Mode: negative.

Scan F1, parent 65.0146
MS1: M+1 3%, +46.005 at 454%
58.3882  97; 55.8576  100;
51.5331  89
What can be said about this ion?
Ion formula C3HN2-; adduct and structure open. This ion alone may not settle the call. Much of the strong signal is not assigned to this ion. It comes off at 1.3 min. CE 77.

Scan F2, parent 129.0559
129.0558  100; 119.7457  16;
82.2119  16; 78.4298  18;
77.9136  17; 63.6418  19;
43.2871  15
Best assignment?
Ion formula C6H9O3-; adduct and structure open. This scan alone may not settle the call. The spectrum may be mixed. It comes off at 1.5 min. CE 77.

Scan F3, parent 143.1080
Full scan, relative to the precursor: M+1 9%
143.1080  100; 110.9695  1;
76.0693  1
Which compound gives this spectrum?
Ion formula C8H15O2-; adduct and structure open. This scan alone may not settle the call. It comes off at 1.4 min. CE 77.

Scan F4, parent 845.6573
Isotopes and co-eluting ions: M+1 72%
845.6577  100 (precursor); 505.2751  1;
376.9250  1; 281.2476  2;
232.0872  3; 164.0248  14;
163.0168  6 (C5H8O4P- (*CC(C)=CCOP(=O)(O)O)); 122.9855  1;
109.9774  1; 96.9697  84 (H2O4P- dihydrogen phosphate);
95.9619  56; 93.9644  4
Best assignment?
[M-H]- of C55H91O4P, probably undecaprenyl phosphate, CC(C)=CCCC(C)=CCCC(C)=CCCC(C)=CCCC(C)=CCCC(C)=CCCC(C)=CCCC(C)=CCCC(C)=CCCC(C)=CCCC(C)=CCOP(=O)(O)O. Confidence 0.72. It comes off at 1.6 min. CE 77.
Possible structures for C55H91O4P [M-H]- (probability): undecaprenyl phosphate, CC(C)=CCCC(C)=CCCC(C)=CCCC(C)=CCCC(C)=CCCC(C)=CCCC(C)=CCCC(C)=CCCC(C)=CCCC(C)=CCCC(C)=CCOP(=O)(O)O (0.72) | something else (0.28)

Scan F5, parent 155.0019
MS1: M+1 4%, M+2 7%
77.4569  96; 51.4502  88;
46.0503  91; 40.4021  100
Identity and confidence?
Tentative composition C3H7O5S-. This scan alone may not settle the call. It comes off at 1.6 min. CE 77.

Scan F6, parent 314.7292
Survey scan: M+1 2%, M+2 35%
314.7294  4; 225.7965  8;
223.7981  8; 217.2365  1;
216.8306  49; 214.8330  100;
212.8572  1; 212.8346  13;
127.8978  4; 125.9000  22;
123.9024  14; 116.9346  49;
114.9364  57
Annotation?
Likely inorganic or metal-containing ion. Confidence 0.80. It comes off at 1.6 min. CE 77.

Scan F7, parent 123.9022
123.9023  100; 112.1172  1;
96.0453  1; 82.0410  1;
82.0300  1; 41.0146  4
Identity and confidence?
No confident formula. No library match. It comes off at 1.6 min. CE 77.

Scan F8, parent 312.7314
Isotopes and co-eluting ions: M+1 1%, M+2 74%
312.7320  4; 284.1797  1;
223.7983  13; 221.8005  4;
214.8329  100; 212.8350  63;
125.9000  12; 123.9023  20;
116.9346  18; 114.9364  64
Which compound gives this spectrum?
Likely inorganic or metal-containing ion. Confidence 0.80. It comes off at 1.6 min. CE 77.

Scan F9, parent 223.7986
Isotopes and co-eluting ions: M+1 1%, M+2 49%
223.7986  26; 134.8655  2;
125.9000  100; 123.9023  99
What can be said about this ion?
Likely inorganic or metal-containing ion. This scan alone may not settle the call. Confidence 0.78. It comes off at 1.6 min. CE 77.

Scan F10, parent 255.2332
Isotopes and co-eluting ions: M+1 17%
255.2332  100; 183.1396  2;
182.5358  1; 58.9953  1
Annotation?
Ion formula C16H31O2-; adduct and structure open. This scan alone may not settle the call. It comes off at 1.6 min. CE 77.

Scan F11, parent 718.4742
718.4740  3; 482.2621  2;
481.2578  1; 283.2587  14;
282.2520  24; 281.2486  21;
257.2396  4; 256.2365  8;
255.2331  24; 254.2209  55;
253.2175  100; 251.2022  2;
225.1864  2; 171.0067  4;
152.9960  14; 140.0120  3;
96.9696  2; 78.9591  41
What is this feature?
Tentative composition C38H70O10P-. It comes off at 1.6 min. CE 77.

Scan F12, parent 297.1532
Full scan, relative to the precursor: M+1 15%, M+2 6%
297.1534  100 (precursor); 291.1872  1;
217.1586  1; 212.0503  1;
198.0360  1; 197.1558  2 (C12H21O2- (C4H4OS lost));
197.0292  1; 184.0201  5 (C8H8O3S-•);
183.0124  24 (C8H7O3S- (C8H18 lost)); 170.0038  1;
140.0848  1; 119.0503  9 (C8H7O- (C8H18O2S lost));
93.0347  2 (C6H5O-); 79.9575  29;
76.9159  1; 68.9974  1;
59.0139  7 (C2H3O2-)
Identity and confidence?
Tentatively 4-decan-3-ylbenzenesulfonic acid, CCCCCCCC(CC)c1ccc(S(=O)(=O)O)cc1 or a related isomer (C16H26O3S, [M-H]-). Confidence 0.51. It comes off at 1.4 min. CE 77.
Possible structures for C16H26O3S [M-H]- (probability): 4-decan-3-ylbenzenesulfonic acid, CCCCCCCC(CC)c1ccc(S(=O)(=O)O)cc1 (0.26) | 4-decan-5-ylbenzenesulfonic acid, CCCCCC(CCCC)c1ccc(S(=O)(=O)O)cc1 (0.13) | C10-LAS, CCCCCCC(CCC)c1ccc(S(=O)(=O)O)cc1 (0.10) | 4-decan-2-ylbenzenesulfonic acid, CCCCCCCCC(C)c1ccc(S(=O)(=O)O)cc1 (0.09) | something else (0.42)

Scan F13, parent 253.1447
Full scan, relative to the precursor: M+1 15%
253.1455  1 (precursor); 209.1551  100 (C13H21O2- (CO2 lost));
165.1657  3; 100.1194  1
Annotation?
Tentatively C=C1C(=O)OC(CCCCCCCC)C1C(=O)O (C14H22O4, [M-H]-). Confidence 0.60. It comes off at 1.5 min. CE 77.
Possible structures for C14H22O4 [M-H]- (probability): C=C1C(=O)OC(CCCCCCCC)C1C(=O)O (0.60) | 4-methyl-2-octyl-5-oxo-2H-furan-3-carboxylic acid, CCCCCCCCC1OC(=O)C(C)=C1C(=O)O (0.10) | something else (0.30)

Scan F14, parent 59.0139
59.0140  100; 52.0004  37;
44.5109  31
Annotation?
Ion formula C2H3O2-; adduct and structure open. This scan alone may not settle the call. It comes off at 1.5 min. CE 77.

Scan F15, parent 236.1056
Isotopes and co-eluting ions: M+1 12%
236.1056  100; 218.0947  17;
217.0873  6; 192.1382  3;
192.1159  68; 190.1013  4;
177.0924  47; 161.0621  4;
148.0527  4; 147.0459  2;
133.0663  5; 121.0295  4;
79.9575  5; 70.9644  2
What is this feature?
Neutral losses: H2O to 218.0947, CO2 to 192.1159. Tentative formulas, best first: C9H19NO4P- (65% of fragment height). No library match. It comes off at 1.4 min. CE 77.

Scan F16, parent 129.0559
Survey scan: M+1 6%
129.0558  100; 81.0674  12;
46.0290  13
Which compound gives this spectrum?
Tentative composition C6H9O3-. This scan alone may not settle the call. It comes off at 1.4 min. CE 77.

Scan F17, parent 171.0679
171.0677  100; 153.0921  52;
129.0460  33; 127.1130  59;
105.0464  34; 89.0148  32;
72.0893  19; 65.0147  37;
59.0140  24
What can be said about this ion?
Tentative composition C9H7N4-. The spectrum may be mixed. It comes off at 1.5 min. CE 77.

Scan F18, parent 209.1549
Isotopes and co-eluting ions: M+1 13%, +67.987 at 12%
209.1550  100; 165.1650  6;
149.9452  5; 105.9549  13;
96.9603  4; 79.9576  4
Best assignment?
Ion formula C13H21O2-; adduct and structure open. May be an in-source fragment. It comes off at 1.6 min. CE 77.

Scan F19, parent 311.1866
274.8840  2; 267.1963  11 (C16H27O3- (CO2 lost));
249.1859  6 (C16H25O2- (CH2O3 lost)); 223.2470  2;
223.2070  100 (C15H27O- (C2O4 lost)); 223.1662  2;
207.1756  3; 198.0365  3;
197.0282  4; 184.0203  11;
183.0125  57; 170.0050  1;
119.0505  22 (C8H7O- (C9H20O4 lost)); 93.0346  2;
79.9575  62; 55.0189  2
Which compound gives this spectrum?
C17H27O5-; most likely C17H28O5 as [M-H]-. No structure assigned. Confidence 0.87. The spectrum may be mixed. It comes off at 1.5 min. CE 77.
Possible structures for C17H28O5 [M-H]- (probability): 11-(2-hydroxy-3,4-dimethyl-5-oxofuran-2-yl)undecanoic acid, CC1=C(C)C(O)(CCCCCCCCCCC(=O)O)OC1=O (0.19) | COC(C)(C)CCCC(C)CC=C(C(=O)O)C(C)=CC(=O)O (0.15) | 5-oxo-2-(1-oxododecan-2-yl)oxolane-2-carboxylic acid, CCCCCCCCCCC(C=O)C1(C(=O)O)CCC(=O)O1 (0.03) | something else (0.63)

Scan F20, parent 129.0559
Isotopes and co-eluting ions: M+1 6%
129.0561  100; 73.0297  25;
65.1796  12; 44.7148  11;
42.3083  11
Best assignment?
Ion formula C6H9O3-; adduct and structure open. This scan alone may not settle the call. It comes off at 1.6 min. CE 77.

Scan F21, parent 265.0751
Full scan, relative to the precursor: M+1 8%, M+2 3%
218.1079  3; 96.9602  100 (HO4S- (C10H16O2 lost));
95.9527  4; 88.8674  3;
85.0299  8 (C4H5O2- (C6H12O4S lost)); 79.9575  29;
78.9593  4; 59.0139  99 (C2H3O2-);
52.0570  3
Best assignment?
Tentative composition C10H17O6S-. Confidence 0.72. It comes off at 1.6 min. CE 77.

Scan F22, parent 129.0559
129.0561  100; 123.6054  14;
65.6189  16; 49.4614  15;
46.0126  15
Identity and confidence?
Ion formula C6H9O3-; adduct and structure open. This scan alone may not settle the call. It comes off at 1.4 min. CE 77.

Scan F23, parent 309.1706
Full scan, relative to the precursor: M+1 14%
309.1728  57 (precursor); 265.1807  5 (C16H25O3- (CO2 lost));
247.1713  8 (C16H23O2- (CH2O3 lost)); 221.1917  9 (C15H25O- (C2O4 lost));
219.1756  6 (C15H23O- (C2H2O4 lost)); 213.9059  4;
209.1548  50 (C13H21O2- (C4H4O3 lost)); 208.1113  12 (C12H16O3-•);
190.1002  7; 167.1072  6 (C10H15O2- (C7H10O3 lost));
162.1049  4; 152.0847  40 (C9H12O2-•);
99.0089  100 (C4H3O3-); 96.9602  47;
95.0140  9 (C5H3O2-); 79.9575  31;
55.0193  6 (C3H3O-); 51.0633  4
What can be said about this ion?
Tentative composition C17H25O5-. This scan alone may not settle the call. Confidence 0.82. It comes off at 1.5 min. CE 77.

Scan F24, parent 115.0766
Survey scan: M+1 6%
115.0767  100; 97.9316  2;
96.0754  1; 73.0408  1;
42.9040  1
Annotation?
Ion formula C6H11O2-; adduct and structure open. It comes off at 1.6 min. CE 77.

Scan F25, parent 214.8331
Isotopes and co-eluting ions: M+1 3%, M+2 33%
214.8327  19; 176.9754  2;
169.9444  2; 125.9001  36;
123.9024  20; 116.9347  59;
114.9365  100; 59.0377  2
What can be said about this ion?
Likely inorganic or metal-containing ion. Confidence 0.80. It comes off at 1.6 min. CE 77.

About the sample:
Species: Escherichia coli
Mass spectrometer: Thermo Orbitrap Exploris 240
Material: bacterial cell pellet
Dose: 4x MIC
Time: 0 h
Strain: clinical isolate
Title: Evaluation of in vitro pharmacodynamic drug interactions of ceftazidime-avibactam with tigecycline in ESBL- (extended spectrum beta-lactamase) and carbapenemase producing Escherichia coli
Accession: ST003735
